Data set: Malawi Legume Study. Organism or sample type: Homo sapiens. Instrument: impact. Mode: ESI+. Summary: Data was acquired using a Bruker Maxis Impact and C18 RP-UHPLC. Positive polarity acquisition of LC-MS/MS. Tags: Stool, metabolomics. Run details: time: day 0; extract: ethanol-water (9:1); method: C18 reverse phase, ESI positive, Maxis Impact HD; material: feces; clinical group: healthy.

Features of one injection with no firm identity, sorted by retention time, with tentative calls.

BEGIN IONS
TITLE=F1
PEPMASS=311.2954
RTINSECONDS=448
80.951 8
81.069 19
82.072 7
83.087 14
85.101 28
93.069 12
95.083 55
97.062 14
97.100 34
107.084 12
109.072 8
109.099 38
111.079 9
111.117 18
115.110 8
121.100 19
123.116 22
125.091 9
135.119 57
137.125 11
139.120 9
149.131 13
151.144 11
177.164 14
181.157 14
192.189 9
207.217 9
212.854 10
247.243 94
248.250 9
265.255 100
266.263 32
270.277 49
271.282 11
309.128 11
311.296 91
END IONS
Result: By mass alone: 123.116 C9H15+, 97.100 C7H13+, 85.101 C6H13+.

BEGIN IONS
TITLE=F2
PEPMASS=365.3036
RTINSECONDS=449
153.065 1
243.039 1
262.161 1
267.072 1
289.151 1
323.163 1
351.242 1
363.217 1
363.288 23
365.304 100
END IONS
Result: Ion formula probably C23H41O3+. A better scan would help confirm this.

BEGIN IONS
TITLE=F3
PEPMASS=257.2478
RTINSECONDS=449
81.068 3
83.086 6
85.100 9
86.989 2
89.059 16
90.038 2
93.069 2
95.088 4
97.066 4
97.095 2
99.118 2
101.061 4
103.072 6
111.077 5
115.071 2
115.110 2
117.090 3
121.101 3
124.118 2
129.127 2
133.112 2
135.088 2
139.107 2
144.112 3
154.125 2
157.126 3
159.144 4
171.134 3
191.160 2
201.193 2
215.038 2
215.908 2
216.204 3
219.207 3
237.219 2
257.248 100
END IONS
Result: Ion formula C16H33O2+; adduct and structure open.

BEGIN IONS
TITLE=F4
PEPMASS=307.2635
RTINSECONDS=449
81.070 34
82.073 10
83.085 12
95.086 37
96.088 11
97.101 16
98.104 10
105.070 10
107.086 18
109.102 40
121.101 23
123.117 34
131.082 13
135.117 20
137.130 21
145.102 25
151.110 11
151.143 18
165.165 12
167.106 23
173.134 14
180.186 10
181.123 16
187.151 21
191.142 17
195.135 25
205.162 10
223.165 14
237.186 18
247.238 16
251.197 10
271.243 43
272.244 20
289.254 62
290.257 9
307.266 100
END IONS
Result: Losses from the precursor: 2 H2O to 271.243. By mass alone: 123.117 C9H15+, 95.086 C7H11+, 81.070 C6H9+.

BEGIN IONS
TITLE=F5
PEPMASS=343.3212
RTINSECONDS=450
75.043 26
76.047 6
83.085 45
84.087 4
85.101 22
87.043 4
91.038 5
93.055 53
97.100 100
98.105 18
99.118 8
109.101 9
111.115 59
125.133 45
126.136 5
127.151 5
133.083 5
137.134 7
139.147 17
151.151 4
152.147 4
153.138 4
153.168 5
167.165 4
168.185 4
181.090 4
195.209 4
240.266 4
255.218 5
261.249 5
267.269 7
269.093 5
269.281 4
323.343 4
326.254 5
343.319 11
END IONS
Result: Likely the lipid MG O-18:1 (C21H42O3, [M+H]+). Confidence 0.72.

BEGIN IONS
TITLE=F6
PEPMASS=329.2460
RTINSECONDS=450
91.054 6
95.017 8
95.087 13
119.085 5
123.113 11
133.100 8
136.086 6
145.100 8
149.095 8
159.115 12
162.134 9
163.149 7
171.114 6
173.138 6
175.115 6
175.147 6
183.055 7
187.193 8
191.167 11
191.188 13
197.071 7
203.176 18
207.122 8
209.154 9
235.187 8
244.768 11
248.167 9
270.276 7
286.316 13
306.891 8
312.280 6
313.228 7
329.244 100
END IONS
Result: A weak lead: FA 20:3, C20H34O2, [M+Na]+.

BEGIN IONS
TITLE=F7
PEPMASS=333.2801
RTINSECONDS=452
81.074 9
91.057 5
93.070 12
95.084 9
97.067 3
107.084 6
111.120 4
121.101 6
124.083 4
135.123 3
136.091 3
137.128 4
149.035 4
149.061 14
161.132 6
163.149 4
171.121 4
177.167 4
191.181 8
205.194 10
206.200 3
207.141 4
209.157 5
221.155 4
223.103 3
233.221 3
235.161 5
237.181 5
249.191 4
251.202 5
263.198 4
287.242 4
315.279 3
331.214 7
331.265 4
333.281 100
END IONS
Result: By mass alone: 161.132 C12H17+, 121.101 C9H13+, 93.070 C7H9+.

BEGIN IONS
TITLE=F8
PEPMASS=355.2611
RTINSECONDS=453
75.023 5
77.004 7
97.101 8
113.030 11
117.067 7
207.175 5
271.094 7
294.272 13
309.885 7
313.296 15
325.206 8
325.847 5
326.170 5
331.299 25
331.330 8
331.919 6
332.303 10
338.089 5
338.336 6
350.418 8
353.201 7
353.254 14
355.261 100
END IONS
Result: Ion formula C22H36NaO2+; adduct and structure open. Another ion of the same compound would help confirm this.

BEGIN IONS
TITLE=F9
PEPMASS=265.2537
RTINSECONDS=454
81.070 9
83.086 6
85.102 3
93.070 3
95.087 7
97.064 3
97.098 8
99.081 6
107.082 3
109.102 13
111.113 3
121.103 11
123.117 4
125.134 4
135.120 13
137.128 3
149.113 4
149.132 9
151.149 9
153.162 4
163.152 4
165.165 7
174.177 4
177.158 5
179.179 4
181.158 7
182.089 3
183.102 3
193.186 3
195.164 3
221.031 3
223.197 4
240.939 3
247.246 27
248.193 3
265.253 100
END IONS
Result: Ion formula C18H33O+; adduct and structure open.

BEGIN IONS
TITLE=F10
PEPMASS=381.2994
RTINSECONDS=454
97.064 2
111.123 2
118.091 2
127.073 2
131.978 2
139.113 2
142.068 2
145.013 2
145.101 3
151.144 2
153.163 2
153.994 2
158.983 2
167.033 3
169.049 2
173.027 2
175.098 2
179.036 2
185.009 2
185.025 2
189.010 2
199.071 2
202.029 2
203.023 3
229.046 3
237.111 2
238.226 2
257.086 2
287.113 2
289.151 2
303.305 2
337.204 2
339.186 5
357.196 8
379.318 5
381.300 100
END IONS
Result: Ion formula probably C23H41O4+. A better scan would help confirm this.

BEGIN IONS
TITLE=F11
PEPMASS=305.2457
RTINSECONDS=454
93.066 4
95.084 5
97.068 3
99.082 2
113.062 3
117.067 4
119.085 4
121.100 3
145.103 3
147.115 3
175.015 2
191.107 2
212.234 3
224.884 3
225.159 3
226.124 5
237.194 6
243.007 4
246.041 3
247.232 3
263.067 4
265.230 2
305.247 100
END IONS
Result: Ion formula probably C20H33O2+. A better scan would help confirm this.

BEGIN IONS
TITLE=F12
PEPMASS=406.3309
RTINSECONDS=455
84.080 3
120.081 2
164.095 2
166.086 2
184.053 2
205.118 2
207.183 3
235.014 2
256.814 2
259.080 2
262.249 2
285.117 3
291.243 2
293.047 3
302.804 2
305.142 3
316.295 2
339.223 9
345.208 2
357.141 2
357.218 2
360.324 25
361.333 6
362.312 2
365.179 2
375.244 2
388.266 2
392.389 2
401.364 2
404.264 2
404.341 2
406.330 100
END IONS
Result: Losses from the precursor: CH2O2 to 360.324. Likely formula C25H43NO3 ([M+H]+, ion C25H44NO3+). Confidence 0.80.

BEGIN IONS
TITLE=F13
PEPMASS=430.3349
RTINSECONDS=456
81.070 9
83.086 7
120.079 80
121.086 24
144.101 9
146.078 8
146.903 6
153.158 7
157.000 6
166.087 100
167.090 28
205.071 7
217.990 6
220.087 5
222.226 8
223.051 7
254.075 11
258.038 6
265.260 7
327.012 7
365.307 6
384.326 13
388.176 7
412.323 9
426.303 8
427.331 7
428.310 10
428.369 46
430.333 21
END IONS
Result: Ion formula C27H44NO3+; adduct and structure open. A better scan would help confirm this. Confidence 0.94.

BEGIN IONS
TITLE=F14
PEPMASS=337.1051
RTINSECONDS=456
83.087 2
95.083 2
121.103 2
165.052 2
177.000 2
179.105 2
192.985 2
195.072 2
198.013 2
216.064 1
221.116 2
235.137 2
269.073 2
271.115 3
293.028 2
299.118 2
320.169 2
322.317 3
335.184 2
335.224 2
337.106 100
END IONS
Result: Ion formula probably C18H18NaO5+. Another ion of the same compound would help confirm this.

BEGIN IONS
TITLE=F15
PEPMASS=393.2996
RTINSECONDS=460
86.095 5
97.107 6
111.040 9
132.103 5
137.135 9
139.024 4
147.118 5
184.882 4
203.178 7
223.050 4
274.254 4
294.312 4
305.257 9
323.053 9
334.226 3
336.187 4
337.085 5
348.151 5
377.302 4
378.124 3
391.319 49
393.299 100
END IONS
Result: Ion formula probably C24H41O4+. A better scan would help confirm this.
